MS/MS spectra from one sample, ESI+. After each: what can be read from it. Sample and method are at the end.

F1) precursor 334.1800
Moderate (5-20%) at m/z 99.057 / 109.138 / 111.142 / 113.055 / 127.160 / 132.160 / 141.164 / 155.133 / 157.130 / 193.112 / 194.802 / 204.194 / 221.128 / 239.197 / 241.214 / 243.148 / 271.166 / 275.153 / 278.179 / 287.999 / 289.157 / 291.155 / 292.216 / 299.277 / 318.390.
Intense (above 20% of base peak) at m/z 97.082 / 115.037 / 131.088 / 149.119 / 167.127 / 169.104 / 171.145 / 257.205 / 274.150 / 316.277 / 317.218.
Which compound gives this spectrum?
Mass differences fit CH3NO to 289.157. Low-mass fragments fit 141.164 C10H21+. No formula scored well. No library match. RT = 1.3 min

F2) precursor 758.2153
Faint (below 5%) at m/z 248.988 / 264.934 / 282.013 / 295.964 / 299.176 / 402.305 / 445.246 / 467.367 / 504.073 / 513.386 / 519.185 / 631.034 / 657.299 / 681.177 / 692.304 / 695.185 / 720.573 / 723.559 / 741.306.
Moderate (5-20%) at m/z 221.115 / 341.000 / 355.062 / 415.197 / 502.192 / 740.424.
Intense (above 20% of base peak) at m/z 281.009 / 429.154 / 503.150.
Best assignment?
Reads as siloxane background ion. A better scan would help confirm this. Confidence 0.93. RT = 1.4 min

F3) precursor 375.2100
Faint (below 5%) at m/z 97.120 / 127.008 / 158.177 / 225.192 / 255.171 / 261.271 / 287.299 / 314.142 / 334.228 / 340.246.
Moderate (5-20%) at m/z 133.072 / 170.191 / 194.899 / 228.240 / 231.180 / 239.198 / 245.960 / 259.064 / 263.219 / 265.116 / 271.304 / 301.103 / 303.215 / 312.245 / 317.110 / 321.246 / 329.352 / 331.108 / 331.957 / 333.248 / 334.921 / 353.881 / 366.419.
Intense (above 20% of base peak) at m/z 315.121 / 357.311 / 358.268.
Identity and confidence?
Ion formula probably C20H32NaO5+. A better scan would help confirm this. Some main peaks are unassigned, so the spectrum may be mixed. RT = 1.5 min

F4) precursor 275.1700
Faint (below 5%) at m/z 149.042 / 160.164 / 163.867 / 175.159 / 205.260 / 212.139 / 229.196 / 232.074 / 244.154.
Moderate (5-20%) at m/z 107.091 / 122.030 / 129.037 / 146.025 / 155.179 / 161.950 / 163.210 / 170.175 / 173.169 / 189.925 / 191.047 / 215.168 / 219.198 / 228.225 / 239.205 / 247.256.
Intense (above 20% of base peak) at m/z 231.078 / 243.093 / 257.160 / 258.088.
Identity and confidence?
Mass differences fit H2O to 257.160. Low-mass fragments fit 155.179 C11H23+. No formula scored well. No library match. RT = 3.4 min

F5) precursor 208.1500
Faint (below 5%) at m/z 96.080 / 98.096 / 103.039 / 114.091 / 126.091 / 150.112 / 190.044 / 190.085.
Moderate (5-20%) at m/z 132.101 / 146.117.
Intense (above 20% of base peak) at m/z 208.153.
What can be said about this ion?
No formula scored well. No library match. RT = 3.4 min

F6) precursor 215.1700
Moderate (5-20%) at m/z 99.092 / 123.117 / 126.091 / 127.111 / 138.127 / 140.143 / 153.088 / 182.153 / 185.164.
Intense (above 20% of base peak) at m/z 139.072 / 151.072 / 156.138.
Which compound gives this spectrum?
Low-mass fragments fit 140.143 C9H18N+. No formula scored well. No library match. RT = 3.7 min

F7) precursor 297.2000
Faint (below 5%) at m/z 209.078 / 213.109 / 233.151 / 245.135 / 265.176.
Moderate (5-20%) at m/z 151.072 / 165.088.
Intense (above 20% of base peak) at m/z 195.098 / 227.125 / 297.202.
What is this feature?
Ranked ion formulas (unconfirmed): C12H29N2O6+ (score 0.10, explains 91%). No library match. RT = 3.8 min

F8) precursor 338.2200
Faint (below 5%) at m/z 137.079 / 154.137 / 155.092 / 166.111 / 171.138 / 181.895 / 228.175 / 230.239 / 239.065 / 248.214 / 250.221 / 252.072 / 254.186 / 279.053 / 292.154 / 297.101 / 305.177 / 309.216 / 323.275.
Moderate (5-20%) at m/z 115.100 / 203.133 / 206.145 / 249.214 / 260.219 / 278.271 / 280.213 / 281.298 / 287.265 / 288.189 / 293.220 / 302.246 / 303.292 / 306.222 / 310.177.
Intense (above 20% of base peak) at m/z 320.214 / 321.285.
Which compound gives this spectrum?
Ion formula probably C15H32NO7+. Another ion of the same compound would help confirm this. RT = 4.5 min

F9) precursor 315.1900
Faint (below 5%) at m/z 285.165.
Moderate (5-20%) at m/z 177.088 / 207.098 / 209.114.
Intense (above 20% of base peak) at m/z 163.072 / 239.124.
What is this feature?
Ranked ion formulas (unconfirmed): C15H27N2O5+ (score 0.41, explains 77%). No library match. RT = 4.6 min

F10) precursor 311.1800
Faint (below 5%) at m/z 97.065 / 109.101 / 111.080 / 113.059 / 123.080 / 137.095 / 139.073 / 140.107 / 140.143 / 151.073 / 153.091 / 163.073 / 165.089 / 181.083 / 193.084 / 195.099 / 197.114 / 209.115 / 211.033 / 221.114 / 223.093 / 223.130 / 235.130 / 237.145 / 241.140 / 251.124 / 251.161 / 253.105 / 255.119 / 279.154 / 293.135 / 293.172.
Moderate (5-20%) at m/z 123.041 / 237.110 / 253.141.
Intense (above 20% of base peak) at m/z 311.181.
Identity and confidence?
Mass differences fit CH4O to 279.154, C4H8 to 255.119. Low-mass fragments fit 140.143 C9H18N+, 109.101 C8H13+. No formula scored well. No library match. RT = 4.7 min

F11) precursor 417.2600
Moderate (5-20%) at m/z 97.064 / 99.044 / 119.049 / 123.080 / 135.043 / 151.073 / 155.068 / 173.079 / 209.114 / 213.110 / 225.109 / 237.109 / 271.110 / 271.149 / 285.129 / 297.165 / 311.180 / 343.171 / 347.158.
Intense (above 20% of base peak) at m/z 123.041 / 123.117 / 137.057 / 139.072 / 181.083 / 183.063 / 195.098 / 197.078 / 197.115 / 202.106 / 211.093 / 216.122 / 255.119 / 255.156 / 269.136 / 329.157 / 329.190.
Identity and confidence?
Low-mass fragments fit 123.117 C9H15+. No formula scored well. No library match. RT = 5.1 min

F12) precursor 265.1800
Faint (below 5%) at m/z 109.065 / 109.101 / 111.044 / 111.080 / 113.060 / 119.049 [C8H7O+ loss of C8H18O2] / 121.028 [C7H5O2+ loss of C9H20O] / 121.101 / 123.080 [C8H11O+ loss of C8H14O2] / 129.054 [C6H9O3+ loss of C10H16] / 135.080 / 137.059 / 137.096 [C9H13O+ loss of C7H12O2] / 140.143 / 149.097 / 151.073 / 159.117 / 163.073 / 177.127 / 181.085 [C10H13O3+ loss of C6H12] / 187.111 / 191.106 [C12H15O2+ loss of C4H10O] / 205.086 / 205.122 [C13H17O2+ loss of C3H8O] / 207.137 [C13H19O2+ loss of C3H6O] / 219.138 [C14H19O2+ loss of C2H6O] / 219.174 / 223.132 / 229.158 / 247.096 / 247.133 / 247.168 [C16H23O2+ loss of H2O].
Moderate (5-20%) at m/z 195.098 / 233.150.
Intense (above 20% of base peak) at m/z 149.059 [C9H9O2+ loss of C7H16O] / 265.176 [precursor].
Which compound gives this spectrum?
Ion formula probably C16H25O3+. Confidence 0.81. RT = 5.6 min

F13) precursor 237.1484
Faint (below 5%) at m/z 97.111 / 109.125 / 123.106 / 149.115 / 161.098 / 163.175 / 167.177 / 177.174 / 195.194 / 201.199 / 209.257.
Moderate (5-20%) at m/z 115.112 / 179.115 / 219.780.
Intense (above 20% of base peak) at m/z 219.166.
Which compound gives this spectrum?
The ion is C14H21O3+. A better scan would help confirm this. Some main peaks are unassigned, so the spectrum may be mixed. RT = 6.4 min

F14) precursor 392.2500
Faint (below 5%) at m/z 207.112 / 224.139 / 290.185.
Intense (above 20% of base peak) at m/z 308.196 [C16H26N3O3+ loss of C5H8O] / 374.243 [C21H32N3O3+ loss of H2O] / 392.253 [precursor].
What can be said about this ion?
Ion formula probably C21H34N3O4+. A better scan would help confirm this. Confidence 0.70. RT = 9.7 min

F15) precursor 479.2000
Faint (below 5%) at m/z 102.128 / 103.131 / 104.107 / 161.036 [C6H10O3P+] / 165.067 / 189.031 / 245.093 / 273.028 / 308.197 / 313.118 / 367.069 [C13H21O8P2+ loss of C8H16] / 369.182 [C19H30O5P+ loss of C2H7O3P] / 374.242 / 392.253 / 447.169 [C20H33O7P2+ loss of CH4O].
Moderate (5-20%) at m/z 163.051 [C6H12O3P+] / 179.046 [C6H12O4P+] / 193.062 [C7H14O4P+].
Intense (above 20% of base peak) at m/z 423.132 [C17H29O8P2+ loss of C4H8] / 479.194 [precursor].
What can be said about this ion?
Ion formula probably C21H37O8P2+. Confidence 0.63. RT = 9.7 min

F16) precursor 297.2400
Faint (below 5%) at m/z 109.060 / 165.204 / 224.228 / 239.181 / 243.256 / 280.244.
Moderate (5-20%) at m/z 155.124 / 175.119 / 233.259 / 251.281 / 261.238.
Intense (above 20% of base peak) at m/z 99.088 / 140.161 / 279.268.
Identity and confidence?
The ion is C18H33O3+. A better scan would help confirm this. Some main peaks are unassigned, so the spectrum may be mixed. RT = 10.3 min

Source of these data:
Source: Homo sapiens
Acquired on: LTQ Orbitrap Velos
Sample: material: primary lung fibroblasts; method: lipidomics LC-MS/MS, HSST3 column, positive mode; time: 36 h; treatment: icMERS-CoV infection
Title: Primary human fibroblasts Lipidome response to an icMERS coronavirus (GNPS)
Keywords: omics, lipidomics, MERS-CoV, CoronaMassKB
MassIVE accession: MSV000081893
